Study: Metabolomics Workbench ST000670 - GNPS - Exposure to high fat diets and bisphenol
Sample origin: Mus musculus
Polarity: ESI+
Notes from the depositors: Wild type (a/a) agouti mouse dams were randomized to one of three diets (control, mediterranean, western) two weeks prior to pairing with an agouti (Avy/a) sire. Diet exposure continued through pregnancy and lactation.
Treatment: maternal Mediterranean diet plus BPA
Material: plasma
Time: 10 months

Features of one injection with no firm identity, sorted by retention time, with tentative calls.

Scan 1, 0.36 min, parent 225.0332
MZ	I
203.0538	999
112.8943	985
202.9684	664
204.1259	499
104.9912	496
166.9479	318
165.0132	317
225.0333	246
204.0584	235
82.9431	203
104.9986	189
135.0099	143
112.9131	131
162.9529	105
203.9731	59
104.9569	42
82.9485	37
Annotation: Likely inorganic or metal-containing ion. A better scan would help confirm this. Confidence 0.76.

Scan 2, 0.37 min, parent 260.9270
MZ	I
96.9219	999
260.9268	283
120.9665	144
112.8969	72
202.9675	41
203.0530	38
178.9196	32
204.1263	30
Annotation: Likely inorganic or metal-containing ion. Confidence 0.80.

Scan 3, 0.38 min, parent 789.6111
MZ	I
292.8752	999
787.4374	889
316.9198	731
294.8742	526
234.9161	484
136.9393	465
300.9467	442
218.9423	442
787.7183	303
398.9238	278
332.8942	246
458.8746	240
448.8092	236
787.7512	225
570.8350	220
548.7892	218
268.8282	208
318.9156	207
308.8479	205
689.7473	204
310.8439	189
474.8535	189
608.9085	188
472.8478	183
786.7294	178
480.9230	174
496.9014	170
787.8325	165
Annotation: Ion formula probably C43H86N2O8P+. Some main peaks are unassigned, so the spectrum may be mixed.

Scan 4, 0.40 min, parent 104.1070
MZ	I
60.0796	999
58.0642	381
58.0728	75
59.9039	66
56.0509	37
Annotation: Precursor loses C2H6O to 58.0642. Fragments with one fitting formula: 58.0642 C3H8N+.

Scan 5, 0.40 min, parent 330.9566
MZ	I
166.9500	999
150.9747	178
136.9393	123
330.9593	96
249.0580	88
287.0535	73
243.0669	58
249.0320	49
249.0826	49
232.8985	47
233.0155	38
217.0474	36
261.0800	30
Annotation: Likely inorganic or metal-containing ion. Confidence 0.80.

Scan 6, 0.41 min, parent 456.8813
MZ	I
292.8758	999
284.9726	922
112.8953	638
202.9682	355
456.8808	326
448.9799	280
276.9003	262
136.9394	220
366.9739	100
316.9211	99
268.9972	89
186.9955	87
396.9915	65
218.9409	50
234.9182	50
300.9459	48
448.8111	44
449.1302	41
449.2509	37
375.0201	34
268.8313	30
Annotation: Likely inorganic or metal-containing ion. Confidence 0.80.

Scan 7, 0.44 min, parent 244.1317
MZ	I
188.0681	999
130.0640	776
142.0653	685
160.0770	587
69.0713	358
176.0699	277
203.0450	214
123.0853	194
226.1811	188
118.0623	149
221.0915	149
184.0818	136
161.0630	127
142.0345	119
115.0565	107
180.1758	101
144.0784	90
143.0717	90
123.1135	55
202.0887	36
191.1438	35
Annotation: Ion formula probably C15H18NO2+. A better scan would help confirm this.

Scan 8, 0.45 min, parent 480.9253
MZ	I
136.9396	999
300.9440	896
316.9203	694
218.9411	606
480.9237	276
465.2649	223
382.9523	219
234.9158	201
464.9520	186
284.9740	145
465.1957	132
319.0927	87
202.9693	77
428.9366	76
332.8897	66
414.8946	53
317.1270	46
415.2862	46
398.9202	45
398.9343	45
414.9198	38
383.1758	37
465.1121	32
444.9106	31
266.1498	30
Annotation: Likely inorganic or metal-containing ion. Confidence 0.80.

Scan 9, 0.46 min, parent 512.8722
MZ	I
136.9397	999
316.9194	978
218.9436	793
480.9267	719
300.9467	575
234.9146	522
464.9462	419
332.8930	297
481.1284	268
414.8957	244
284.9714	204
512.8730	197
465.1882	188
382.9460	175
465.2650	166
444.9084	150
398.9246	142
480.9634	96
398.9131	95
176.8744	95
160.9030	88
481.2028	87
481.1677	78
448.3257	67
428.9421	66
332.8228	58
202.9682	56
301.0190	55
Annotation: Likely inorganic or metal-containing ion. Confidence 0.80.

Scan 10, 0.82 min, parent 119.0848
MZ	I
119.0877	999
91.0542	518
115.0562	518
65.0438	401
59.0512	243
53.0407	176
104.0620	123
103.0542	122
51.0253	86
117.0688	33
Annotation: Precursor loses C2H4 to 91.0542. Fragments with one fitting formula: 103.0542 C8H7+, 91.0542 C7H7+. Often a marker: 91.0542 (benzyl or tropylium); isomers are possible.

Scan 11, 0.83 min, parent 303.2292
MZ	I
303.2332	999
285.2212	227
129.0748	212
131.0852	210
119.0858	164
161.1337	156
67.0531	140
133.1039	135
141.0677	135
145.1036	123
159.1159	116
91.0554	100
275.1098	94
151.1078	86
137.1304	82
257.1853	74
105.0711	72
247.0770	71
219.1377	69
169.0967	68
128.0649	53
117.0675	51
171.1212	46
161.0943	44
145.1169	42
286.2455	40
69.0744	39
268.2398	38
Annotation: Fragments with one fitting formula: 151.1078 C5H15N2O3+.

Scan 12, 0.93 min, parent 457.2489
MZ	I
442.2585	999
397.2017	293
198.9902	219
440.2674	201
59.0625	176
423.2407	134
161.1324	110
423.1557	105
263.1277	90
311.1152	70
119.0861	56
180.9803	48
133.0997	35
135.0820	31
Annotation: Fragments with one fitting formula: 161.1324 C12H17+, 119.0861 C9H11+.

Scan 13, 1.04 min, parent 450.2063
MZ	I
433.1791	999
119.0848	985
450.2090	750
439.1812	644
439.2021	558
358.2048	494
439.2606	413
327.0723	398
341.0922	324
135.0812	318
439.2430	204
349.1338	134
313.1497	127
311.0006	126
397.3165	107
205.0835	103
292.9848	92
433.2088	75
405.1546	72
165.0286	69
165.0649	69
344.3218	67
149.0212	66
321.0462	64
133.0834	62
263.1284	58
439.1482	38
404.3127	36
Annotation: Precursor loses NH3 to 433.1791. Fragments with one fitting formula: 135.0812 C9H11O+.

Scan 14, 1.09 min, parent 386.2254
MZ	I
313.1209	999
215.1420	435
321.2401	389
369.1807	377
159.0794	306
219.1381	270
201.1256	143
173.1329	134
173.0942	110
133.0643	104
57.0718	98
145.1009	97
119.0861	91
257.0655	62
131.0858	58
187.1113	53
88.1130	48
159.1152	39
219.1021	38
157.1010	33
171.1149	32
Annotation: Fragments with one fitting formula: 173.1329 C13H17+, 145.1009 C11H13+, 131.0858 C10H11+, 119.0861 C9H11+.

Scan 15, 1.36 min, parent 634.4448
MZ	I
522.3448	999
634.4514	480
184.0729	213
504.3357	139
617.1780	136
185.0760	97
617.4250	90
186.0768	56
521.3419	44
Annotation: Probably PC 25:1, C33H64NO8P, as [M+H]+. Confidence 0.71.
Peaks:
- 634.4514 = precursor
- 522.3448 = C30H51O5P+•
- 521.3419 = C30H50O5P+
- 504.3357 = C30H49O4P+•
- 184.0729 = C5H15NO4P+

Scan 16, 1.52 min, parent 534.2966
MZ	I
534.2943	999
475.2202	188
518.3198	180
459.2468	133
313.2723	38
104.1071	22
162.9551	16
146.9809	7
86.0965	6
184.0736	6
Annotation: A weak lead: LPC 16:0, C24H50NO7P, [M+K]+.

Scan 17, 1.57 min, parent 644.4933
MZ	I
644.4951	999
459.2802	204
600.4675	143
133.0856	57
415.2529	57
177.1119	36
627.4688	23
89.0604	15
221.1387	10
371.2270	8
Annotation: Ion C32H70NO11+, likely [M+NH4]+ of C32H66O11; structure open. Confidence 0.80.
Peaks:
- 644.4951 = precursor
- 627.4688 = C32H67O11+ (NH3 lost)
- 459.2802 = C20H43O11+
- 415.2529 = C18H39O10+
- 221.1387 = C10H21O5+
- 177.1119 = C8H17O4+
- 133.0856 = C6H13O3+
- 89.0604 = C4H9O2+
Structure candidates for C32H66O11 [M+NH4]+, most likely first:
- 0.49 CCCCCCCCCCCCOCCOCCOCCOCCOCCOCCOCCOCCOCCOCCO
- 0.51 something else

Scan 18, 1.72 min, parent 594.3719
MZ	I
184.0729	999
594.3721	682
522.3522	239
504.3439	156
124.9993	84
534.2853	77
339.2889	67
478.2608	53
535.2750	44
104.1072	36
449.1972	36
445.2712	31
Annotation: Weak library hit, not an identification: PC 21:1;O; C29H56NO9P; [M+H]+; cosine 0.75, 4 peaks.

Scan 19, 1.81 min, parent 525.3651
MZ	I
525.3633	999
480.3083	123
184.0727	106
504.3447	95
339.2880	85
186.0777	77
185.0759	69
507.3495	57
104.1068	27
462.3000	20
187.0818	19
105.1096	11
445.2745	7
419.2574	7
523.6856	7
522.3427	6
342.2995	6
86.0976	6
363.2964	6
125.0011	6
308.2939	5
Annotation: Precursor loses C2H7N to 480.3083. Fragments with one fitting formula: 104.1068 C5H14NO+. Often a marker: 104.1068 (choline); isomers are possible.
